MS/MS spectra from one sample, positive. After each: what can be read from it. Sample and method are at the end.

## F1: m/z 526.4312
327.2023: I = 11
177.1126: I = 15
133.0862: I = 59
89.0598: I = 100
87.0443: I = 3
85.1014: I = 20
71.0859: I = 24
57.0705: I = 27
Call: [M+NH4]+ of C27H56O8; a weak lead is CCCCCCCCCCCCCOCCOCCOCCOCCOCCOCCOCCO or something close to it. Confidence 0.70. Observed at 454 s.
Chance of each structure for C27H56O8 [M+NH4]+: 0.70 CCCCCCCCCCCCCOCCOCCOCCOCCOCCOCCOCCO; 0.04 CC(C)CCCCCCCCCCOCCOCCOCCOCCOCCOCCOCCO; 0.26 other

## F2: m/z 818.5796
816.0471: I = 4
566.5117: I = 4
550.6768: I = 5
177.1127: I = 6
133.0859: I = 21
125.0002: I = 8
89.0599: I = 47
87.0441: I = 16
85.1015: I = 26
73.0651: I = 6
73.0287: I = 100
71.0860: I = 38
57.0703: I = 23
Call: Tentative composition C40H84NO15+. Confidence 0.69. Observed at 454 s.
Chance of each structure for C40H80O15 [M+NH4]+: 0.06 CCCCCCCCCCCCOCCOCCOCCOCCOCCOCCOCCOCCOCCOCCOCCOCCOCCC(=O)OC; 0.04 CCCCCCCCCCCCCOCCOCCOCCOCCOCCOCCOCCOCCOCCOCCOCCOCCOCCC(=O)O; 0.90 other

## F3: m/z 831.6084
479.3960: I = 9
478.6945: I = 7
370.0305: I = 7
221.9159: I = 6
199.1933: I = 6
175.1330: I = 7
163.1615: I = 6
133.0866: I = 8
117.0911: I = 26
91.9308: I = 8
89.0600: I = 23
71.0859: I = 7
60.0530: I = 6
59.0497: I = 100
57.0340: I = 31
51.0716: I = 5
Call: Fragments with one fitting formula: 117.0911 C6H13O2+, 59.0497 C3H7O+, 57.0340 C3H5O+. Observed at 451 s.

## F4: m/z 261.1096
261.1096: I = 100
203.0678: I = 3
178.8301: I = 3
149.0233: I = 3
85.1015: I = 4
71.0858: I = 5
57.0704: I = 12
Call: Tentative composition C13H18NaO4+. Confidence 0.75. Observed at 450 s.

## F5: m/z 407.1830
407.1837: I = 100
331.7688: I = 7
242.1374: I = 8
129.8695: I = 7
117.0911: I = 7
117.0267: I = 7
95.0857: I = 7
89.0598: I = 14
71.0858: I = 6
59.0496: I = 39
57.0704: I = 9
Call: Fragments with one fitting formula: 89.0598 C4H9O2+, 59.0496 C3H7O+, 57.0704 C4H9+. Possible markers: 89.0598 (polyethylene glycol unit). Observed at 450 s.

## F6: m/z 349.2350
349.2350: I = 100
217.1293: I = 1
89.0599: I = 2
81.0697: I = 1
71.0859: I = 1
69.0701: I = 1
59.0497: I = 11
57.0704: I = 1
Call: Fragments with one fitting formula: 89.0599 C4H9O2+, 59.0497 C3H7O+, 57.0704 C4H9+. Possible markers: 89.0599 (polyethylene glycol unit). Candidate ion formulas, none certain: C19H34NaO4+ (score 0.16, explains 90%). Observed at 451 s.

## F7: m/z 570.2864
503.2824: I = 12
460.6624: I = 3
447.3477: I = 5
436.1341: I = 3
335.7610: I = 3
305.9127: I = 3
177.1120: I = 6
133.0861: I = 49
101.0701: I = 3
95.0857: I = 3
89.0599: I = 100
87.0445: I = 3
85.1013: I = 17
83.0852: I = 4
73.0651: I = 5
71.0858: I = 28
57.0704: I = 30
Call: Fragments with one fitting formula: 133.0861 C6H13O3+, 89.0599 C4H9O2+, 57.0704 C4H9+. Possible markers: 133.0861 (polyethylene glycol unit), 89.0599 (polyethylene glycol unit). Observed at 455 s.

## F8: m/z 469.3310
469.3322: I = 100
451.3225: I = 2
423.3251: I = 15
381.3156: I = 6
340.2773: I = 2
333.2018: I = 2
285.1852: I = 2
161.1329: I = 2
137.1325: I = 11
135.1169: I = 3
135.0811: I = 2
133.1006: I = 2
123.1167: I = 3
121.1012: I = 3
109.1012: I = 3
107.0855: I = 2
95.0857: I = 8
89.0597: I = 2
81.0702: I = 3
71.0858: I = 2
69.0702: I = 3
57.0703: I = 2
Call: Neutral losses: H2O to 451.3225, CH2O2 to 423.3251. The ion is C30H45O4+. A better scan would help confirm this. Confidence 0.95. Observed at 455 s.

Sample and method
Organism: Homo sapiens
Instrument: Q Exactive
Sample: method: C18 RP-UHPLC Q Exactive positive; material: feces; swab type: S2; extract: 50% methanol
Project: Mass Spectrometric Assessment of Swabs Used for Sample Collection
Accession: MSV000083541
